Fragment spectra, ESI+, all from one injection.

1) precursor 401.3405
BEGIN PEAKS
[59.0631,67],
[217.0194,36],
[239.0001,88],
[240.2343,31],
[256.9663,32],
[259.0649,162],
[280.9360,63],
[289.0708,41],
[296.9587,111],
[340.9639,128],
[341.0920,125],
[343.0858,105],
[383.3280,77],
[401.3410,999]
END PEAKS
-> Ion formula probably C27H45O2+. It comes off at 14.5 min.

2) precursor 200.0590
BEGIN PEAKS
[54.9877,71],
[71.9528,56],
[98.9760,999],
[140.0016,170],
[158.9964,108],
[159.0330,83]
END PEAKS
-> Likely calcium adduct ion: CaC7H14NO3+. It comes off at 18.3 min.

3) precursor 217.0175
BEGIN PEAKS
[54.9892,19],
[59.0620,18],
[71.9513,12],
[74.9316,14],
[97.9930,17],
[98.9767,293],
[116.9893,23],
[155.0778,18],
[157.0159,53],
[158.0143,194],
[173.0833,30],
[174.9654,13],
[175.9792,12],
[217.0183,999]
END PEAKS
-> Likely iron adduct ion: FeC10H11NO+. It comes off at 19.6 min.

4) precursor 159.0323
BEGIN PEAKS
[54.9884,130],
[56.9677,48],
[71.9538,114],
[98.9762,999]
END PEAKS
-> Likely inorganic or metal-containing ion. It comes off at 18.0 min.

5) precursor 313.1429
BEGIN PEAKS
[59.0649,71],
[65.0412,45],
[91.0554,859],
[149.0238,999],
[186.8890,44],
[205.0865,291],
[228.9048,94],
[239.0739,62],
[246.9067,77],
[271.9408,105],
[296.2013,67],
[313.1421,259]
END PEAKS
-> Ion formula probably C19H21O4+. This spectrum alone may not be enough to confirm it. It comes off at 18.8 min.
Assigned peaks: 91.0554 C7H7+; 149.0238 C8H5O3+; 205.0865 C12H13O3+; 313.1421 precursor
Structure candidates for C19H20O4 [M+H]+, most likely first: 48% Benzyl butyl phthalate, CCCCOC(=O)c1ccccc1C(=O)OCc1ccccc1; 52% none of these

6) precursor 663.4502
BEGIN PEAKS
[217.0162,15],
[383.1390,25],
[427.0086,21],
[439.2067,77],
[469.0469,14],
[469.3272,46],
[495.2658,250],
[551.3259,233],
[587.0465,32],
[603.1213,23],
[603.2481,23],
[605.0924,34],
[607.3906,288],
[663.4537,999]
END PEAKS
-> Ion formula probably C42H64O4P+. Another ion of the same compound would help confirm this. It comes off at 17.2 min.
Assigned peaks: 439.2067 C26H32O4P+; 495.2658 C30H40O4P+; 607.3906 C38H56O4P+ (loss of C4H8); 663.4537 precursor

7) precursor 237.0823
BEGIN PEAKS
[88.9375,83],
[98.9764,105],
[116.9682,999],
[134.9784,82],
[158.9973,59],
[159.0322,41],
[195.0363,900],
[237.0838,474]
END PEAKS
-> Likely calcium adduct ion: CaC8H21O3S+. It comes off at 19.6 min.

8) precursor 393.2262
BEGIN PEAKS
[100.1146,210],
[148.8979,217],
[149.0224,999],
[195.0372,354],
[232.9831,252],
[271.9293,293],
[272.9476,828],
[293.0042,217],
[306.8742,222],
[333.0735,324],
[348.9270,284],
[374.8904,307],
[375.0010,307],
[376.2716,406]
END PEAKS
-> Unknown. It comes off at 19.6 min.

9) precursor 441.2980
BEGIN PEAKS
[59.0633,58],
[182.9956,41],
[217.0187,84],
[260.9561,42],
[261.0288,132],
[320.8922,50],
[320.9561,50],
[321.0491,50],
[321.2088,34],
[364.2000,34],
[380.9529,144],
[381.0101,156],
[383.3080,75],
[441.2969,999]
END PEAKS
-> Ion formula probably C26H42NaO4+. Another ion of the same compound would help confirm this. It comes off at 16.3 min.

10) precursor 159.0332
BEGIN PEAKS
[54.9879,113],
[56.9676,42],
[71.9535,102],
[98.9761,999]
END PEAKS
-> Likely inorganic or metal-containing ion. It comes off at 15.9 min.

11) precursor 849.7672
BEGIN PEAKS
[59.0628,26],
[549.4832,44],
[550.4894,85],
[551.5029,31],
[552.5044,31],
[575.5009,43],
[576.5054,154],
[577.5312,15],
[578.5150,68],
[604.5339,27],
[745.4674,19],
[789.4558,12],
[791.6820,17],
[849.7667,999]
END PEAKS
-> Ion formula probably C53H102NO6+. What was isolated is the M+1 isotope of that ion. It comes off at 15.2 min.

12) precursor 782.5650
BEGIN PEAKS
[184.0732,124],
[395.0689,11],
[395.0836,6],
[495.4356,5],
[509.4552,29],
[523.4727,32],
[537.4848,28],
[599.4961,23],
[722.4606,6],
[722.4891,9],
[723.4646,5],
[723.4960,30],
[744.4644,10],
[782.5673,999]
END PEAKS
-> Ion formula probably C42H82NNaO8P+. It comes off at 14.6 min.
Assigned peaks: 723.4960 C39H73NaO8P+ (loss of C3H9N); 782.5673 precursor

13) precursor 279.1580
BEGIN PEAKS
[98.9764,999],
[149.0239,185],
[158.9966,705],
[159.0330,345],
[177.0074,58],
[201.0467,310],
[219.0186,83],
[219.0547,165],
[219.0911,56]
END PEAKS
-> Likely calcium adduct ion: CaC10H27N2O4+. It comes off at 19.5 min.

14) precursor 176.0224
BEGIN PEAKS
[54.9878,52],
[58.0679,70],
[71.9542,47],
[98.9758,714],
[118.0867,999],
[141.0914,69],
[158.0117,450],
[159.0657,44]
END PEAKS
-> Neutral losses: H2O to 158.0117. It comes off at 15.4 min.

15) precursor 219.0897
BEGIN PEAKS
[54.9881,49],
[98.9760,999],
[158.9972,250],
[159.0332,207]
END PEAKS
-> Likely metal adduct ion. It comes off at 19.5 min.

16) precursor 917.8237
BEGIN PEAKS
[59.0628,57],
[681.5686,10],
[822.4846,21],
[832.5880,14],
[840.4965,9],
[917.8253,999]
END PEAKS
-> Ion formula probably C57H109N2O6+. Another ion of the same compound would help confirm this. It comes off at 16.5 min.

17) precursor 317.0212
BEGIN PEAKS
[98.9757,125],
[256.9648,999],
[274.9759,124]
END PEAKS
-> Likely inorganic or metal-containing ion. It comes off at 17.8 min.

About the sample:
Sample origin: Homo sapiens
Time: about 3 weeks, before tenth ECT
Treatment: electroconvulsive therapy
Method: QTOF positive mode
Material: blood plasma
Clinical group: treatment-resistant depression
Study: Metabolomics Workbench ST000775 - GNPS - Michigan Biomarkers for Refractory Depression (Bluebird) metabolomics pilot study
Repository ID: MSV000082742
